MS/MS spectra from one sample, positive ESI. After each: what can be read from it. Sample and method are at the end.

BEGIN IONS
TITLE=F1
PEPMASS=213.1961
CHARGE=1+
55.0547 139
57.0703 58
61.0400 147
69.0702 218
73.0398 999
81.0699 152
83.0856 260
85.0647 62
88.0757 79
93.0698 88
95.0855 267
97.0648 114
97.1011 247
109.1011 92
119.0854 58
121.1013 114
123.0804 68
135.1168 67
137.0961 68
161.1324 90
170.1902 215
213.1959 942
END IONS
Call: C12H25N2O+; most likely C12H24N2O as [M+H]+. No structure assigned. It comes off at 2.9 min.
Assigned peaks: 213.1959 C12H25N2O+ precursor | 170.1902 C11H24N+ (loss of HNCO) | 135.1168 C10H15+ (loss of C2H10N2O) | 109.1011 C8H13+ | 97.1011 C7H13+ | 97.0648 C6H9O+ | 95.0855 C7H11+ | 93.0698 C7H9+ | 88.0757 C4H10NO+ | 85.0647 C5H9O+ | 83.0856 C6H11+ | 81.0699 C6H9+ | 73.0398 C2H5N2O+ | 69.0702 C5H9+ | 57.0703 C4H9+ | 55.0547 C4H7+
Candidates for C12H24N2O [M+H]+, with the chance of each: C=CCCCCCCCCCNC(N)=O (in silico) 0.20 | none of these 0.80

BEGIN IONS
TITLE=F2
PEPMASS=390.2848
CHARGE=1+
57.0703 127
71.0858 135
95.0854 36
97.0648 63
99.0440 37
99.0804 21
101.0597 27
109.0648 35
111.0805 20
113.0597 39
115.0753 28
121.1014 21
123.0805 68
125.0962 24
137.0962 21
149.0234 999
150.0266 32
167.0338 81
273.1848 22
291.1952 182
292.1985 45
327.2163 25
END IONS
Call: Low-mass fragments fit 123.0805 C8H11O+, 97.0648 C6H9O+, 71.0858 C5H11+, 57.0703 C4H9+. It comes off at 3.1 min.

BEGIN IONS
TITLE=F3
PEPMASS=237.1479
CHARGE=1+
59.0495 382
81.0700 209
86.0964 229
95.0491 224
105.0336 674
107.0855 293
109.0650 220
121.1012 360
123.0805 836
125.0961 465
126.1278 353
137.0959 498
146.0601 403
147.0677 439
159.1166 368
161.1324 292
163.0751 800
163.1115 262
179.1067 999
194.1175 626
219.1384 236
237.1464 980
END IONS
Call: Losses from the precursor: H2O to 219.1384. Low-mass fragments fit 163.1115 C11H15O+, 161.1324 C12H17+, 159.1166 C12H15+, 137.0959 C9H13O+, 126.1278 C8H16N+, 125.0961 C8H13O+, 123.0805 C8H11O+, 109.0650 C7H9O+, 107.0855 C8H11+, 95.0491 C6H7O+, 86.0964 C5H12N+, 81.0700 C6H9+, 59.0495 C3H7O+. Possible markers: 86.0964 (leucine or isoleucine immonium). It comes off at 3.0 min.

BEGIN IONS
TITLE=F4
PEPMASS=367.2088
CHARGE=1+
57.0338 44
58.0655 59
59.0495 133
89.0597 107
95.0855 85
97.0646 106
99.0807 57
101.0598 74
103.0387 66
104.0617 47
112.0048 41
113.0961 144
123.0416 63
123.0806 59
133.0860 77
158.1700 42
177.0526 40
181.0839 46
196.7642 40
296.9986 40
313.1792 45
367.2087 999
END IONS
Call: Tentative composition C18H32NaO6+. It comes off at 2.9 min.
Assigned peaks: 367.2087 C18H32NaO6+ precursor | 181.0839 C8H14NaO3+ | 177.0526 C8H10NaO3+ | 133.0860 C6H13O3+ | 123.0806 C8H11O+ | 123.0416 C5H8NaO2+ | 113.0961 C7H13O+ | 104.0617 C8H8+• | 103.0387 C4H7O3+ | 101.0598 C5H9O2+ | 99.0807 C6H11O+ | 97.0646 C6H9O+ | 95.0855 C7H11+ | 89.0597 C4H9O2+ | 59.0495 C3H7O+ | 57.0338 C3H5O+
Candidates for C18H32O6 [M+Na]+, with the chance of each: 2-(2-dodecanoyloxypropanoyloxy)propanoic acid, CCCCCCCCCCCC(=O)OC(C)C(=O)OC(C)C(=O)O 0.10 | none of these 0.90

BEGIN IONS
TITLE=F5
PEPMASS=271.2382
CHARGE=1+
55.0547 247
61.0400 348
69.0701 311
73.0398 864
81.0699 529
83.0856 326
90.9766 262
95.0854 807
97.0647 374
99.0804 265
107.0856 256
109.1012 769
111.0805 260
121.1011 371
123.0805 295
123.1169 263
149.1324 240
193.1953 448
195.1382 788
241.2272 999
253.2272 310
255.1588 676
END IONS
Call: Losses from the precursor: H2O to 253.2272, CH2O to 241.2272. Formula candidates: C15H31N2O2+ (score 0.85, explains 83%). If right, neutral C15H30N2O2, [M+H]+. Assuming C15H31N2O2+: peaks explained: 253.2272 C15H29N2O+, 241.2272 C14H29N2O+, 193.1953 C14H25+, 149.1324 C11H17+, 123.0805 C8H11O+, 111.0805 C7H11O+, 109.1012 C8H13+, 107.0856 C8H11+, 99.0804 C6H11O+, 97.0647 C6H9O+, 95.0854 C7H11+, 83.0856 C6H11+, 81.0699 C6H9+, 73.0398 C2H5N2O+, 69.0701 C5H9+, 55.0547 C4H7+. It comes off at 3.2 min.

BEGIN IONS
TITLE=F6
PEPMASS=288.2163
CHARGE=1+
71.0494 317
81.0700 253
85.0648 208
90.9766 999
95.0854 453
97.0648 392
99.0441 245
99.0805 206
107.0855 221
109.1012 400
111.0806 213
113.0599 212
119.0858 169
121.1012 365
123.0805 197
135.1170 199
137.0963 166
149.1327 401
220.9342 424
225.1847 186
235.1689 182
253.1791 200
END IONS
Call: C15H30NO4+; most likely C15H26O4 as [M+NH4]+. No structure assigned. It comes off at 3.2 min.
Assigned peaks: 253.1791 C15H25O3+ (loss of H2O + NH3) | 235.1689 C15H23O2+ (loss of 2 H2O + NH3) | 225.1847 C14H25O2+ (loss of CH5NO2) | 149.1327 C11H17+ | 137.0963 C9H13O+ | 135.1170 C10H15+ | 123.0805 C8H11O+ | 119.0858 C9H11+ | 113.0599 C6H9O2+ | 111.0806 C7H11O+ | 109.1012 C8H13+ | 107.0855 C8H11+ | 99.0805 C6H11O+ | 99.0441 C5H7O2+ | 97.0648 C6H9O+ | 95.0854 C7H11+ | 85.0648 C5H9O+ | 81.0700 C6H9+ | 71.0494 C4H7O+

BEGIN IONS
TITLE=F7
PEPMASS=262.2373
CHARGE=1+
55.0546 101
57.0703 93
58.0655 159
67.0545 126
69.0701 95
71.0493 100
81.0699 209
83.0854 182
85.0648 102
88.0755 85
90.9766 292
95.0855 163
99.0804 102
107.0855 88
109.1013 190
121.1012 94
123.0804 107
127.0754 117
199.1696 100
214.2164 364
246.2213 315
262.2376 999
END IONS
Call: Tentative composition C14H32NO3+. It comes off at 3.0 min.
Assigned peaks: 262.2376 C14H32NO3+ precursor | 214.2164 C13H28NO+ (loss of CH4O2) | 199.1696 C12H23O2+ (loss of C2H9NO) | 127.0754 C7H11O2+ | 123.0804 C8H11O+ | 109.1013 C8H13+ | 107.0855 C8H11+ | 99.0804 C6H11O+ | 95.0855 C7H11+ | 85.0648 C5H9O+ | 83.0854 C6H11+ | 81.0699 C6H9+ | 71.0493 C4H7O+ | 69.0701 C5H9+ | 67.0545 C5H7+ | 57.0703 C4H9+ | 55.0546 C4H7+

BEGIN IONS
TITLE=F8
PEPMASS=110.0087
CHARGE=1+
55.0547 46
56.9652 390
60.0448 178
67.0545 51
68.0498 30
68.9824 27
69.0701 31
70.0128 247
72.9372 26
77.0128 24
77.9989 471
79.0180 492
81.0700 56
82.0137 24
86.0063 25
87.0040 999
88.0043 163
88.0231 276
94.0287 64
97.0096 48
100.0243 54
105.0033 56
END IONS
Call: Likely magnesium adduct ion: MgC3H4NO2+. It comes off at 2.9 min.

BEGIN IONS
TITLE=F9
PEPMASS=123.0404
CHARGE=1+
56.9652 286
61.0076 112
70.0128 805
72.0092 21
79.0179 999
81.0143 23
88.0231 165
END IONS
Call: Likely magnesium adduct ion: MgC4H7N2O+. It comes off at 2.9 min.

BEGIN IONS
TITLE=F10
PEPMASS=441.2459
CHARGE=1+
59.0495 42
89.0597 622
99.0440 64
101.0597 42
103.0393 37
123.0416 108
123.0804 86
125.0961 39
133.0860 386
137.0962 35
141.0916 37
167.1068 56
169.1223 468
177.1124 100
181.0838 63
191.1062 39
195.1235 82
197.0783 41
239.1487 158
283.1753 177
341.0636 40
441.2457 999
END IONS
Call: Low-mass fragments fit 169.1223 C10H17O2+, 141.0916 C8H13O2+, 137.0962 C9H13O+, 133.0860 C6H13O3+, 125.0961 C8H13O+, 123.0804 C8H11O+, 103.0393 C4H7O3+, 101.0597 C5H9O2+, 99.0440 C5H7O2+, 89.0597 C4H9O2+, 59.0495 C3H7O+. Possible markers: 133.0860 (polyethylene glycol unit), 89.0597 (polyethylene glycol unit). Formula candidates: C21H38NaO8+ (score 0.18, explains 97%). It comes off at 3.2 min.

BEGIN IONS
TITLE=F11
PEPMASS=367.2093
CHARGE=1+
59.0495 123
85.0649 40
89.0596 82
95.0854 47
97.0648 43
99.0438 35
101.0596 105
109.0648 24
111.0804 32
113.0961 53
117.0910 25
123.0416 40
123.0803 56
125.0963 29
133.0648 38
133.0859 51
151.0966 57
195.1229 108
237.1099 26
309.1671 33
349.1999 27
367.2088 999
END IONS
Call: C18H32NaO6+; most likely C18H32O6 as [M+Na]+. No structure assigned. It comes off at 3.1 min.
Assigned peaks: 367.2088 C18H32NaO6+ precursor | 309.1671 C15H26NaO5+ (loss of C3H6O) | 237.1099 C11H18NaO4+ | 195.1229 C8H19O5+ | 151.0966 C6H15O4+ | 133.0859 C6H13O3+ | 133.0648 C9H9O+ | 125.0963 C8H13O+ | 123.0803 C8H11O+ | 123.0416 C5H8NaO2+ | 117.0910 C6H13O2+ | 113.0961 C7H13O+ | 111.0804 C7H11O+ | 109.0648 C7H9O+ | 101.0596 C5H9O2+ | 99.0438 C5H7O2+ | 97.0648 C6H9O+ | 95.0854 C7H11+ | 89.0596 C4H9O2+ | 85.0649 C5H9O+ | 59.0495 C3H7O+

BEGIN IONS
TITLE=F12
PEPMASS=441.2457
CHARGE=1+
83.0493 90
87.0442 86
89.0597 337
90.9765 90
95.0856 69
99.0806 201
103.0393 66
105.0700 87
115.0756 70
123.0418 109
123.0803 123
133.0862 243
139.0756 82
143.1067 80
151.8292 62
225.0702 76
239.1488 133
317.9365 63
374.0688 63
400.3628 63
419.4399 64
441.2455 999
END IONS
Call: Low-mass fragments fit 143.1067 C8H15O2+, 139.0756 C8H11O2+, 133.0862 C6H13O3+, 123.0803 C8H11O+, 115.0756 C6H11O2+, 105.0700 C8H9+, 103.0393 C4H7O3+, 99.0806 C6H11O+, 95.0856 C7H11+, 89.0597 C4H9O2+, 87.0442 C4H7O2+, 83.0493 C5H7O+. Possible markers: 133.0862 (polyethylene glycol unit), 89.0597 (polyethylene glycol unit). Formula candidates: C21H38NaO8+ (score 0.21, explains 80%). It comes off at 3.0 min.

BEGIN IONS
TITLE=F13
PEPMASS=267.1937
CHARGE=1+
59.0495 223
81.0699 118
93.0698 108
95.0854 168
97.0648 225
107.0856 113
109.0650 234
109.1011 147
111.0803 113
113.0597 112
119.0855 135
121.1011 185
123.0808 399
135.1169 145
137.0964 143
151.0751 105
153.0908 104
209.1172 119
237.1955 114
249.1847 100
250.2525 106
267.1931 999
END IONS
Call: Tentative composition C14H28NaO3+. It comes off at 3.1 min.
Assigned peaks: 267.1931 C14H28NaO3+ precursor | 137.0964 C9H13O+ | 135.1169 C10H15+ | 123.0808 C8H11O+ | 119.0855 C9H11+ | 113.0597 C6H9O2+ | 111.0803 C7H11O+ | 109.1011 C8H13+ | 109.0650 C7H9O+ | 107.0856 C8H11+ | 97.0648 C6H9O+ | 95.0854 C7H11+ | 93.0698 C7H9+ | 81.0699 C6H9+ | 59.0495 C3H7O+

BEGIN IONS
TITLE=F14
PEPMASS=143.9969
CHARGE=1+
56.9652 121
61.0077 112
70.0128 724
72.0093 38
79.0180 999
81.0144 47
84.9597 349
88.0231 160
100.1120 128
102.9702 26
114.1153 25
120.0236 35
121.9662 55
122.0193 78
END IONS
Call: Reads as inorganic or metal-containing ion. This scan alone may not settle the call. It comes off at 3.2 min.

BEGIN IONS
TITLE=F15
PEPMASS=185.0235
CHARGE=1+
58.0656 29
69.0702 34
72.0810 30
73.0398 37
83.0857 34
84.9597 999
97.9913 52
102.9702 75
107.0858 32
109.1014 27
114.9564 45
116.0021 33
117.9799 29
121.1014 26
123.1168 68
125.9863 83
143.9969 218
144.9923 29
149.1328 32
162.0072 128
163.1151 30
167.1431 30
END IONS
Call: Reads as inorganic or metal-containing ion. This scan alone may not settle the call. It comes off at 3.2 min.

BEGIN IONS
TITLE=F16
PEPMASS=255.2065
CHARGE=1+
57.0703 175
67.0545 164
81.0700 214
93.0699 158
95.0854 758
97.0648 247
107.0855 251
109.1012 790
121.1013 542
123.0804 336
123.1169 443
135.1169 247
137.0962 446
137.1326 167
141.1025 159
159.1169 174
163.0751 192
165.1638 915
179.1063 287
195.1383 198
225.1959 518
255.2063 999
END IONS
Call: Tentative composition C14H27N2O2+. This scan alone may not settle the call. It comes off at 2.9 min.
Assigned peaks: 255.2063 C14H27N2O2+ precursor | 225.1959 C13H25N2O+ (loss of CH2O) | 195.1383 C12H19O2+ (loss of C2H8N2) | 165.1638 C12H21+ (loss of C2H6N2O2) | 159.1169 C12H15+ (loss of C2H12N2O2) | 141.1025 C7H13N2O+ | 137.1326 C10H17+ | 137.0962 C9H13O+ | 135.1169 C10H15+ | 123.0804 C8H11O+ | 109.1012 C8H13+ | 107.0855 C8H11+ | 97.0648 C6H9O+ | 95.0854 C7H11+ | 93.0699 C7H9+ | 81.0700 C6H9+ | 67.0545 C5H7+ | 57.0703 C4H9+

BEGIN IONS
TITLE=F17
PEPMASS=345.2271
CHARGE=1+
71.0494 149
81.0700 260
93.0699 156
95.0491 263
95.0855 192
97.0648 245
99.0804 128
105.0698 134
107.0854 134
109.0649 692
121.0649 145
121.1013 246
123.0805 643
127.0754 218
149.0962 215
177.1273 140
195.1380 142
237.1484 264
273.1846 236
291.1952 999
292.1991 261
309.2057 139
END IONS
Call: Tentatively delta14-9-PhytoF, CCC(O)C=CC(O)C1CC(O)C(CCCCCCCC(=O)O)O1 or a related isomer (C18H32O6, [M+H]+). It comes off at 3.0 min.
Assigned peaks: 309.2057 C18H29O4+ (loss of 2 H2O) | 291.1952 C18H27O3+ (loss of 3 H2O) | 273.1846 C18H25O2+ (loss of H8O4) | 195.1380 C12H19O2+ | 177.1273 C12H17O+ | 149.0962 C10H13O+ | 127.0754 C7H11O2+ | 123.0805 C8H11O+ | 121.0649 C8H9O+ | 109.0649 C7H9O+ | 107.0854 C8H11+ | 105.0698 C8H9+ | 99.0804 C6H11O+ | 97.0648 C6H9O+ | 95.0855 C7H11+ | 95.0491 C6H7O+ | 93.0699 C7H9+ | 81.0700 C6H9+ | 71.0494 C4H7O+
Candidates for C18H32O6 [M+H]+, with the chance of each: delta14-9-PhytoF, CCC(O)C=CC(O)C1CC(O)C(CCCCCCCC(=O)O)O1 0.10 | delta14-10-PhytoF, CCC(O)C=CC1OC(C(O)CCCCCCCC(=O)O)CC1O 0.05 | FA 18:2+4O, CCC(O)C1CC(O)C(C=CC(O)CCCCCCCC(=O)O)O1 0.04 | delta10-13-PhytoF, CCC1OC(C(O)C=CC(O)CCCCCCCC(=O)O)CC1O 0.03 | none of these 0.78

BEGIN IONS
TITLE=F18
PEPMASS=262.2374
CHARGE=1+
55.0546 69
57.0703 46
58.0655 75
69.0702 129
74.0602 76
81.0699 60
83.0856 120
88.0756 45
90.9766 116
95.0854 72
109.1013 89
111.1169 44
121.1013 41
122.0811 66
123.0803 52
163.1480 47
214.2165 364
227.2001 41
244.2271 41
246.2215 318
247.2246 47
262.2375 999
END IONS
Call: Tentative composition C14H32NO3+. It comes off at 3.2 min.
Assigned peaks: 262.2375 C14H32NO3+ precursor | 244.2271 C14H30NO2+ (loss of H2O) | 227.2001 C14H27O2+ (loss of H2O + NH3) | 214.2165 C13H28NO+ (loss of CH4O2) | 163.1480 C12H19+ (loss of C2H13NO3) | 123.0803 C8H11O+ | 111.1169 C8H15+ | 109.1013 C8H13+ | 95.0854 C7H11+ | 83.0856 C6H11+ | 81.0699 C6H9+ | 69.0702 C5H9+ | 57.0703 C4H9+ | 55.0546 C4H7+

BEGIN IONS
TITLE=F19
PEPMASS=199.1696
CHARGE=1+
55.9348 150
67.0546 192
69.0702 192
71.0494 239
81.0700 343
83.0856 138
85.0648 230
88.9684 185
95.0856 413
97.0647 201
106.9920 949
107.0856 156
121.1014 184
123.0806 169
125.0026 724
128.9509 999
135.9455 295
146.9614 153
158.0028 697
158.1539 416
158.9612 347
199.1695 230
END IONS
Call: C12H23O2+; most likely C12H22O2 as [M+H]+. No structure assigned. Some main peaks are unassigned, so the spectrum may be mixed. It comes off at 3.0 min.

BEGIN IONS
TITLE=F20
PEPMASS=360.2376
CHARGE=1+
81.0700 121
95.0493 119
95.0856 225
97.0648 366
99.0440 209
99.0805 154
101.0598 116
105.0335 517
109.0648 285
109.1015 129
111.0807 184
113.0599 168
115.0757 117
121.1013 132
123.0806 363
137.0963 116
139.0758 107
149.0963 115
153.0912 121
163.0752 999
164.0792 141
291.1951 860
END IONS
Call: Tentative composition C18H34NO6+. It comes off at 3.1 min.
Assigned peaks: 163.0752 C10H11O2+ | 153.0912 C9H13O2+ | 149.0963 C10H13O+ | 139.0758 C8H11O2+ | 137.0963 C9H13O+ | 123.0806 C8H11O+ | 115.0757 C6H11O2+ | 113.0599 C6H9O2+ | 111.0807 C7H11O+ | 109.1015 C8H13+ | 109.0648 C7H9O+ | 105.0335 C7H5O+ | 101.0598 C5H9O2+ | 99.0805 C6H11O+ | 99.0440 C5H7O2+ | 97.0648 C6H9O+ | 95.0856 C7H11+ | 95.0493 C6H7O+ | 81.0700 C6H9+

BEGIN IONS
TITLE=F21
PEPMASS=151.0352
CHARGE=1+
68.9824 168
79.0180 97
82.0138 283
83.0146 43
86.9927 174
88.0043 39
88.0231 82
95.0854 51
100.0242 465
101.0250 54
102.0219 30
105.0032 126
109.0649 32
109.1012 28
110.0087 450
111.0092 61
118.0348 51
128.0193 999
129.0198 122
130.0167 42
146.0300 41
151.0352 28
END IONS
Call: Likely magnesium adduct ion: MgC5H7N2O2+. It comes off at 3.2 min.

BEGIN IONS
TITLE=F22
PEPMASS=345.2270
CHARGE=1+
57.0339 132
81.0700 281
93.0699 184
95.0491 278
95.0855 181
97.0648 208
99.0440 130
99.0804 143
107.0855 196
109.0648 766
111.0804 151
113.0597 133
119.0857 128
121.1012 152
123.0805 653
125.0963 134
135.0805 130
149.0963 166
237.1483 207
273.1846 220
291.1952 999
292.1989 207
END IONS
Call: Tentatively delta14-9-PhytoF, CCC(O)C=CC(O)C1CC(O)C(CCCCCCCC(=O)O)O1 or a related isomer (C18H32O6, [M+H]+). It comes off at 3.2 min.
Assigned peaks: 291.1952 C18H27O3+ (loss of 3 H2O) | 273.1846 C18H25O2+ (loss of H8O4) | 149.0963 C10H13O+ | 135.0805 C9H11O+ | 125.0963 C8H13O+ | 123.0805 C8H11O+ | 119.0857 C9H11+ | 113.0597 C6H9O2+ | 111.0804 C7H11O+ | 109.0648 C7H9O+ | 107.0855 C8H11+ | 99.0804 C6H11O+ | 99.0440 C5H7O2+ | 97.0648 C6H9O+ | 95.0855 C7H11+ | 95.0491 C6H7O+ | 93.0699 C7H9+ | 81.0700 C6H9+ | 57.0339 C3H5O+
Candidates for C18H32O6 [M+H]+, with the chance of each: delta14-9-PhytoF, CCC(O)C=CC(O)C1CC(O)C(CCCCCCCC(=O)O)O1 0.10 | delta14-10-PhytoF, CCC(O)C=CC1OC(C(O)CCCCCCCC(=O)O)CC1O 0.05 | FA 18:2+4O, CCC(O)C1CC(O)C(C=CC(O)CCCCCCCC(=O)O)O1 0.04 | delta10-13-PhytoF, CCC1OC(C(O)C=CC(O)CCCCCCCC(=O)O)CC1O 0.03 | none of these 0.78

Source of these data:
MS platform: Q Exactive
Run type: blank
Data set: Mice GI lumen contents
